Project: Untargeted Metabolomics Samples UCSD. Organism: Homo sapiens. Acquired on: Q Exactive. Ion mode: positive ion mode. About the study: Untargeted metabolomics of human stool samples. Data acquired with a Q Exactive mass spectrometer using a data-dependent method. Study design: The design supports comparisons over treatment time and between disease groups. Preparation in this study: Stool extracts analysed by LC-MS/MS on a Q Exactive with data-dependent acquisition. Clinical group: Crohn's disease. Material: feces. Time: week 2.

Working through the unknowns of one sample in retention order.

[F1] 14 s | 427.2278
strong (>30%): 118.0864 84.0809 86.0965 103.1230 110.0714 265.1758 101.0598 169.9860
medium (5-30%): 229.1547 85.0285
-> Precursor loses C6H10O5 to 265.1758, C12H20O10 to 103.1230. Low-mass fragments fit 118.0864 C5H12NO2+, 110.0714 C5H8N3+, 103.1230 C5H15N2+, 101.0598 C5H9O2+, 86.0965 C5H12N+, 85.0285 C4H5O2+, 84.0809 C5H10N+. Formula: undetermined. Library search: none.

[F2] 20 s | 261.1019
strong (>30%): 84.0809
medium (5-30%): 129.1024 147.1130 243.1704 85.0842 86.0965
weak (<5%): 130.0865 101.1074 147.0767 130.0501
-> Tentative formulas, best first: C9H17N4O3S+, score 0.73. Top candidate: [M+H]+ of C9H16N4O3S. Assuming C9H17N4O3S+: main product ions: 147.1130 C6H15N2O2+, 147.0767 C5H11N2O3+, 130.0865 C6H12NO2+, 129.1024 C6H13N2O+, 101.1074 C5H13N2+, 86.0965 C5H12N+, 84.0809 C5H10N+. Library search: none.

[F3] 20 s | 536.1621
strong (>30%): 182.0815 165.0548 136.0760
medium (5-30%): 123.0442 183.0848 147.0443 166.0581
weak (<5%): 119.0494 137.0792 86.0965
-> Low-mass fragments fit 136.0760 C8H10NO+, 123.0442 C7H7O2+. Formula: undetermined. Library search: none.

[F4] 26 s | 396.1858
strong (>30%): 396.1854 [C15H27N5NaO6+ precursor]
medium (5-30%): 120.0810 [C8H10N+] 110.0715 [C5H8N3+] 156.0769 [C6H10N3O2+] 70.0655 [C4H8N+] 129.1024 [C6H13N2O+] 84.0808 [C5H10N+] 207.1133 [C11H15N2O2+ loss of C4H12N3NaO4] 136.0761 [C8H10NO+] 86.0966 [C5H12N+]
-> Tentative composition C15H27N5NaO6+.

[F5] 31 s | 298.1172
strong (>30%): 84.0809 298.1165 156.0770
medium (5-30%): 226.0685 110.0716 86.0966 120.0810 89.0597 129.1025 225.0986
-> Low-mass fragments fit 156.0770 C6H10N3O2+, 129.1025 C6H13N2O+, 120.0810 C8H10N+, 110.0716 C5H8N3+, 89.0597 C4H9O2+, 86.0966 C5H12N+, 84.0809 C5H10N+. Formula: undetermined. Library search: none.

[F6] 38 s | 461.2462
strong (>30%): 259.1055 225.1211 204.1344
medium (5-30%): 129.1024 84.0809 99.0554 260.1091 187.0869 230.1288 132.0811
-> Low-mass fragments fit 132.0811 C9H10N+, 129.1024 C6H13N2O+, 99.0554 C4H7N2O+, 84.0809 C5H10N+. Formula: undetermined. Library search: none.

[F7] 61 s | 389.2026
strong (>30%): 72.0811 [C4H10N+] 186.0877 [C7H12N3O3+] 132.1022 [C6H14NO2+] 86.0965 [C5H12N+] 129.0661 [C5H9N2O2+] 175.1080 [C7H15N2O3+] 149.0235 [C8H5O3+] 240.0980 [C10H14N3O4+ loss of C6H15NO3] 84.0445 [C4H6NO+]
medium (5-30%): 212.1032 [C9H14N3O3+ loss of C7H15NO4]
-> Likely formula C16H28N4O7 ([M+H]+, ion C16H29N4O7+). A better scan would help confirm this.

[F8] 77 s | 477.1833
strong (>30%): 247.1290 [C10H19N2O5+] 201.1237 [C9H17N2O3+] 86.0965 [C5H12N+] 132.1024 [C6H14NO2+] 70.0291 [C3H4NO+] 185.0561 [C7H9N2O4+] 231.0617 [C8H11N2O6+]
medium (5-30%): 88.0394 [C3H6NO2+] 102.0551 [C4H8NO2+] 157.0613 [C6H9N2O3+]
-> Likely formula C18H28N4O11 ([M+H]+, ion C18H29N4O11+).
Ranked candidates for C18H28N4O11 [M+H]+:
CC(C)CC(NC(=O)C(CC(=O)O)NC(=O)C(CC(=O)O)NC(=O)C(N)CC(=O)O)C(=O)O (in silico) (5%)
CCC(C)C(NC(=O)C(CC(=O)O)NC(=O)C(CC(=O)O)NC(=O)C(N)CC(=O)O)C(=O)O (in silico) (4%)
CC(C)CC(NC(=O)C(CC(=O)O)NC(=O)C(N)CC(=O)O)C(=O)NC(CC(=O)O)C(=O)O (in silico) (3%)
something else (88%)

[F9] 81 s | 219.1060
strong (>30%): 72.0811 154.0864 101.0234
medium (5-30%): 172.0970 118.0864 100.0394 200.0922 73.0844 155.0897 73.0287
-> [M+H]+ of C9H15NO5; best candidate, uncertain: 2-(3-carboxypropanoylamino)-3-methylbutanoic acid, CC(C)C(NC(=O)CCC(=O)O)C(=O)O. Likely class: Carboxylic acids and derivatives. What was isolated is the M+1 isotope of that ion.

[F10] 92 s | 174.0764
strong (>30%): 174.0764 [C7H12NO4+ precursor]
medium (5-30%): 125.0029 128.0709 [C6H10NO2+ loss of CH2O2] 106.9920 110.0602 [C6H8NO+ loss of CH2O2 + H2O] 87.0441 [C4H7O2+ loss of C3H5NO2] 158.0032 56.0500 [C3H6N+ loss of C4H6O4] 130.0500 [C5H8NO3+ loss of C2H4O] 84.0445 [C4H6NO+ loss of C3H6O3]
-> Tentative composition C7H12NO4+. Likely class: Carboxylic acids and derivatives. May be an in-source fragment.

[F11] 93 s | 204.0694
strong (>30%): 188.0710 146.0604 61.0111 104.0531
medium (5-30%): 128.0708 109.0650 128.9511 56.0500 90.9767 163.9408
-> Tentative composition C8H14NO3S+. This ion alone may not settle the call. Much of the strong signal is not assigned to this ion.

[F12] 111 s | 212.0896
strong (>30%): 212.0897 [C8H15NNaO4+ precursor] 113.0211 [C3H6NaO3+ loss of C5H9NO] 88.0759 [C4H10NO+ loss of C4H5NaO3]
medium (5-30%): 195.1235 91.8908 133.0862 [C6H13O3+ loss of C2H2NNaO] 89.0598 [C4H9O2+ loss of C4H6NNaO2] 82.9449 187.1397 86.0966 [C5H12N+ loss of C3H3NaO4]
-> Tentative composition C8H15NNaO4+.

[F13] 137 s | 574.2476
strong (>30%): 84.0809 [C5H10N+] 70.0654 [C4H8N+] 129.1024 [C6H13N2O+] 86.0965 [C5H12N+]
medium (5-30%): 120.0811 [C8H10N+] 72.0810 [C4H10N+] 201.1238 [C9H17N2O3+] 217.1337 [C13H17N2O+] 245.1283 [C14H17N2O2+] 101.1074 [C5H13N2+]
-> Likely formula C25H37N5O9 ([M+Na]+, ion C25H37N5NaO9+). This ion alone may not settle the call.

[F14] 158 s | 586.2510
strong (>30%): 120.0810 [C8H10N+] 207.1131 [C11H15N2O2+] 86.0965 [C5H12N+]
medium (5-30%): 249.1235 [C13H17N2O3+] 70.0654 [C4H8N+] 277.1185 [C14H17N2O4+] 129.1025 [C6H13N2O+] 235.1076 [C12H15N2O3+] 84.0809 [C5H10N+] 110.0715 [C5H8N3+]
-> Tentative composition C28H36N5O9+.

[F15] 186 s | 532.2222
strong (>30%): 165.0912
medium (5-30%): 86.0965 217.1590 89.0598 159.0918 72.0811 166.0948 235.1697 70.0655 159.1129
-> Low-mass fragments fit 165.0912 C10H13O2+, 159.1129 C7H15N2O2+, 159.0918 C10H11N2+, 89.0598 C4H9O2+, 86.0965 C5H12N+, 72.0811 C4H10N+, 70.0655 C4H8N+. Formula: undetermined. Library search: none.
